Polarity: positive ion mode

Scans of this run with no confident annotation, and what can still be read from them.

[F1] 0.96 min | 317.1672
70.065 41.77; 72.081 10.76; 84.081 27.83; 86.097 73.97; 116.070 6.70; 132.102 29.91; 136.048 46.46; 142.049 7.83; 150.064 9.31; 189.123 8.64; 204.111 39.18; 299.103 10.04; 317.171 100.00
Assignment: Low-mass fragments fit 116.070 C5H10NO2+, 86.097 C5H12N+, 84.081 C5H10N+, 72.081 C4H10N+, 70.065 C4H8N+. No formula scored well. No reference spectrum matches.

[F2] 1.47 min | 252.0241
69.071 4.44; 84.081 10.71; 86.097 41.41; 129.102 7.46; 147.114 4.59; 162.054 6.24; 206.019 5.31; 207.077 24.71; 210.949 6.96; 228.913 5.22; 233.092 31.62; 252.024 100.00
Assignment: Losses from the precursor: CH2O2 to 206.019. No formula scored well. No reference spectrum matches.

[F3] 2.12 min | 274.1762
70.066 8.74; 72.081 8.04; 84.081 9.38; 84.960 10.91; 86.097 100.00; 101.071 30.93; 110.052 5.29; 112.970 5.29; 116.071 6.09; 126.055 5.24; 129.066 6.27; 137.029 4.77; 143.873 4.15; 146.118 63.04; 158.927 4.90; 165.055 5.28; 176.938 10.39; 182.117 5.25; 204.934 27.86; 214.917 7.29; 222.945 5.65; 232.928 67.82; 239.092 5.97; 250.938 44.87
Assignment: Ion C12H24N3O4+, likely [M+H]+ of C12H23N3O4; structure open. Class: Carboxylic acids and derivatives. This scan alone may not settle the call.
Fragment ions: 70.066 C4H8N+; 72.081 C4H10N+; 84.081 C5H10N+; 86.097 C5H12N+; 101.071 C4H9N2O+; 116.071 C5H10NO2+; 126.055 C6H8NO2+; 129.066 C5H9N2O2+; 146.118 C7H16NO2+; 182.117 C10H16NO2+ (C2H8N2O2 lost)

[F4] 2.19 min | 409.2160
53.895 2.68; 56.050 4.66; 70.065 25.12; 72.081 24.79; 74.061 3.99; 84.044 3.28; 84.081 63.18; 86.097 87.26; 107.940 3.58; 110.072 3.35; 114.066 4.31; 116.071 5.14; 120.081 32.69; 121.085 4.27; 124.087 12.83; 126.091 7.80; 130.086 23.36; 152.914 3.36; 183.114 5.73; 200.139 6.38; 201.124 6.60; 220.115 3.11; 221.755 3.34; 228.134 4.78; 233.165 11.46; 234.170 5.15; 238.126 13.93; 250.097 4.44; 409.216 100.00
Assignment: Tentative composition C20H30N3O6+. The selected precursor is its M+1 isotope peak.

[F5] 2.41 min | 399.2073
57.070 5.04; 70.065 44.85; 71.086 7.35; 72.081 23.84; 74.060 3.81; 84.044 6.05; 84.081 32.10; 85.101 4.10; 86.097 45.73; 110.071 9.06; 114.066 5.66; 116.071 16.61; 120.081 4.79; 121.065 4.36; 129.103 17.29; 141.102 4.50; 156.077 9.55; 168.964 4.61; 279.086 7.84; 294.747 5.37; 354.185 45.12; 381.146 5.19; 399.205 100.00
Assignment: Losses from the precursor: CH3NO to 354.185. Low-mass fragments fit 141.102 C7H13N2O+, 129.103 C6H13N2O+, 121.065 C8H9O+, 120.081 C8H10N+, 116.071 C5H10NO2+, 110.071 C5H8N3+, 86.097 C5H12N+, 85.101 C6H13+, 84.081 C5H10N+, 84.044 C4H6NO+, 74.060 C3H8NO+, 72.081 C4H10N+, 71.086 C5H11+, 70.065 C4H8N+, 57.070 C4H9+. No formula scored well. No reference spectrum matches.

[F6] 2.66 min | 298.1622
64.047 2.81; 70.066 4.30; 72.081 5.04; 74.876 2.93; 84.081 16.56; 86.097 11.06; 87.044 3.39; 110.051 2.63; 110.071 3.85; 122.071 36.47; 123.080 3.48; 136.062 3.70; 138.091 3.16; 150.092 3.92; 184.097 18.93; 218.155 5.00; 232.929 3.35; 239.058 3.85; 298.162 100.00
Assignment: Low-mass fragments fit 122.071 C6H8N3+, 110.071 C5H8N3+, 87.044 C4H7O2+, 86.097 C5H12N+, 84.081 C5H10N+, 72.081 C4H10N+, 70.066 C4H8N+. No formula scored well. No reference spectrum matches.

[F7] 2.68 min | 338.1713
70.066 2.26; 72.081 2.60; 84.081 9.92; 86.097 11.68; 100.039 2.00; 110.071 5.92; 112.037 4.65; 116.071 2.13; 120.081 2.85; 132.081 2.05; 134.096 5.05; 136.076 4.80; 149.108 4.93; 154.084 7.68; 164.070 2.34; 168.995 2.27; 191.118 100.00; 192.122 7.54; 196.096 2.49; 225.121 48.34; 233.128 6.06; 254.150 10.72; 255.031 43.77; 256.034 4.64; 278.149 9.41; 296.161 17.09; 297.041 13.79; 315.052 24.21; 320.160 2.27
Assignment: Tentative composition C16H24N3O5+.
Structure candidates for C16H23N3O5 [M+H]+, most likely first: Ala-Phe-Thr, CC(N)C(=O)NC(Cc1ccccc1)C(=O)NC(C(=O)O)C(C)O, p=0.10; Phe-Ala-Thr, CC(NC(=O)C(N)Cc1ccccc1)C(=O)NC(C(=O)O)C(C)O, p=0.05; COc1cc(N2CCN(C(=O)OC(C)(C)C)CC2)ccc1[N+](=O)[O-], p=0.05; CNCC(=O)NC(Cc1ccccc1)C(=O)NC(C(=O)O)C(C)O (in silico), p=0.04; something else, p=0.76
Fragment ions: 84.081 C5H10N+; 86.097 C5H12N+; 110.071 C5H8N3+; 134.096 C9H12N+; 136.076 C8H10NO+; 149.108 C9H13N2+; 191.118 C11H15N2O+; 233.128 C13H17N2O2+; 254.150 C12H20N3O3+ (C4H4O2 lost); 278.149 C14H20N3O3+ (C2H4O2 lost); 296.161 C14H22N3O4+ (C2H2O lost)

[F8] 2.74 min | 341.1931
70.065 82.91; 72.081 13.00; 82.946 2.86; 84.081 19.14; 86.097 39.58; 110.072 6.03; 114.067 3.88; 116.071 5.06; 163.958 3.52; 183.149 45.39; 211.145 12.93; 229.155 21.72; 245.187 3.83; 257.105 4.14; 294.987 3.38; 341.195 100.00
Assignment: Low-mass fragments fit 116.071 C5H10NO2+, 86.097 C5H12N+, 84.081 C5H10N+, 72.081 C4H10N+, 70.065 C4H8N+. No formula scored well. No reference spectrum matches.
